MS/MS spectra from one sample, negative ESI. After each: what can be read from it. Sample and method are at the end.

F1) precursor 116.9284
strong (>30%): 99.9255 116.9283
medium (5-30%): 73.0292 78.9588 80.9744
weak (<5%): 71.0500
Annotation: Reads as inorganic or metal-containing ion. Confidence 0.80. RT = 1.5 min Energy setting: 35.

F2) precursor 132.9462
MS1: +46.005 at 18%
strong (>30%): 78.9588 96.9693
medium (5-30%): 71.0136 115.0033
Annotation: Reads as inorganic or metal-containing ion. Confidence 0.80. RT = 1.5 min Energy setting: 35.

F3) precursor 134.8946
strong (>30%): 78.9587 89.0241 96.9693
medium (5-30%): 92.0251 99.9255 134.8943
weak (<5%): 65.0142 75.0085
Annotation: Reads as inorganic or metal-containing ion. A better scan would help confirm this. Confidence 0.78. The spectrum may be mixed. RT = 1.5 min Energy setting: 35.

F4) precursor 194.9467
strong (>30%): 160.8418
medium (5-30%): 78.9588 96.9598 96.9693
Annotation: Reads as inorganic or metal-containing ion. Confidence 0.80. RT = 1.5 min Energy setting: 35.

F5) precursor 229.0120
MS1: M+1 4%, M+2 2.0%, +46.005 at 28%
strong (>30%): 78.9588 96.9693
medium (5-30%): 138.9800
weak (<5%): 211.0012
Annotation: Tentatively Ribose-5-phosphate, O=CC(O)C(O)C(O)COP(=O)(O)O (C5H11O8P, [M-H]-). Confidence 0.58. RT = 1.6 min Energy setting: 35.
Assigned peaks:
- 78.9588 O3P-
- 96.9693 H2O4P-
- 138.9800 C2H4O5P- loss of C3H6O3
- 211.0012 C5H8O7P- loss of H2O
Chance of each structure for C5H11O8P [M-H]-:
- Ribose-5-phosphate, O=CC(O)C(O)C(O)COP(=O)(O)O, p=58%
- Ribose 5-phosphate, O=P(O)(O)OCC1OC(O)C(O)C1O, p=8%
- not listed, p=34%

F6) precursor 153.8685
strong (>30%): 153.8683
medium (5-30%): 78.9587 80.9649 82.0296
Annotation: Reads as inorganic or metal-containing ion. A better scan would help confirm this. Confidence 0.78. RT = 1.6 min Energy setting: 35.

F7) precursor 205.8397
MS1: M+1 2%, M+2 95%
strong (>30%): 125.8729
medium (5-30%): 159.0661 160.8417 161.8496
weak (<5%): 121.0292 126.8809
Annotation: Reads as inorganic or metal-containing ion. Confidence 0.80. RT = 1.6 min Energy setting: 35.

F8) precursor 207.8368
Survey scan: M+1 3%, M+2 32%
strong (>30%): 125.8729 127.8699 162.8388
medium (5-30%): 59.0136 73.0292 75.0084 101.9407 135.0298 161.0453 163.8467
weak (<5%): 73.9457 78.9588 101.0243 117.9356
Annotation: Reads as inorganic or metal-containing ion. Confidence 0.80. RT = 1.6 min Energy setting: 35.

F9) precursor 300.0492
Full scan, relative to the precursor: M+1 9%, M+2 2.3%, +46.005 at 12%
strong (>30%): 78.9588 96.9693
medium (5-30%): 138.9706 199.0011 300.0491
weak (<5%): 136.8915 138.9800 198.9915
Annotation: Tentatively N-Acetyl-D-Glucosamine 6-Phosphate, CC(=O)NC1C(O)OC(COP(=O)(O)O)C(O)C1O (C8H16NO9P, [M-H]-). Class: Organooxygen compounds. Confidence 0.61. RT = 1.6 min Energy setting: 35.
Assigned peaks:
- 78.9588 O3P-
- 96.9693 H2O4P-
- 138.9800 C2H4O5P-
- 199.0011 C4H8O7P-
- 300.0491 C8H15NO9P- (precursor)
Chance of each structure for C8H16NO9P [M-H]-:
- N-Acetyl-D-Glucosamine 6-Phosphate, CC(=O)NC1C(O)OC(COP(=O)(O)O)C(O)C1O, p=61%
- CC(=O)NC(C=O)C(O)C(O)C(O)COP(=O)(O)O, p=7%
- not listed, p=32%

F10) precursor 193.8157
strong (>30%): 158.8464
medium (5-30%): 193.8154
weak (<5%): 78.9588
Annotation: Reads as inorganic or metal-containing ion. A better scan would help confirm this. Confidence 0.78. RT = 1.6 min Energy setting: 35.

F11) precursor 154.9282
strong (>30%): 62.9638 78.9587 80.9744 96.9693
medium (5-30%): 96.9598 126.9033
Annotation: Reads as inorganic or metal-containing ion. Confidence 0.80. The spectrum may be mixed. RT = 1.6 min Energy setting: 35.

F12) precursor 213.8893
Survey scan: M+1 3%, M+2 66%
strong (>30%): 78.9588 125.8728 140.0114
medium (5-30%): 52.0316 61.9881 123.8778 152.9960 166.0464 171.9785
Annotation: Reads as inorganic or metal-containing ion. Confidence 0.80. RT = 1.6 min Energy setting: 35.

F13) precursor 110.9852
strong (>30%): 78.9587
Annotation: Likely formula CH5O4P ([M-H]-, ion CH4O4P-). Confidence 0.77. The spectrum may be mixed. RT = 1.6 min Energy setting: 35.
Assigned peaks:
- 78.9587 O3P- loss of CH4O
Chance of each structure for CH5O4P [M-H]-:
- Methyl dihydrogen phosphate, COP(=O)(O)O, p=45%
- (Hydroxymethyl)phosphonic acid, O=P(O)(O)CO, p=13%
- not listed, p=42%

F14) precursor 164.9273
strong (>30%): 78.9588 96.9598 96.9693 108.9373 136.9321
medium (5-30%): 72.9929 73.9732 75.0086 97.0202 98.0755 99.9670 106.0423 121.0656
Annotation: Reads as inorganic or metal-containing ion. Confidence 0.80. The spectrum may be mixed. RT = 1.6 min Energy setting: 35.

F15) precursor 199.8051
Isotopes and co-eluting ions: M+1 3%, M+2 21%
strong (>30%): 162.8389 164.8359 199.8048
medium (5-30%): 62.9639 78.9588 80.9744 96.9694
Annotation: Reads as inorganic or metal-containing ion. Confidence 0.80. RT = 1.6 min Energy setting: 35.

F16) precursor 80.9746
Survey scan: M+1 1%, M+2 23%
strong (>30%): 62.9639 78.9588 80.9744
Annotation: Composition H2O3P-; not identified further. May be an in-source fragment. RT = 1.6 min Energy setting: 35.

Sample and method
Organism: Homo sapiens
MS platform: Thermo Fusion Tribrid Orbitrap
Clinical group: ulcerative colitis
Material: colon biopsy
Treatment: before FMT-AID
Sample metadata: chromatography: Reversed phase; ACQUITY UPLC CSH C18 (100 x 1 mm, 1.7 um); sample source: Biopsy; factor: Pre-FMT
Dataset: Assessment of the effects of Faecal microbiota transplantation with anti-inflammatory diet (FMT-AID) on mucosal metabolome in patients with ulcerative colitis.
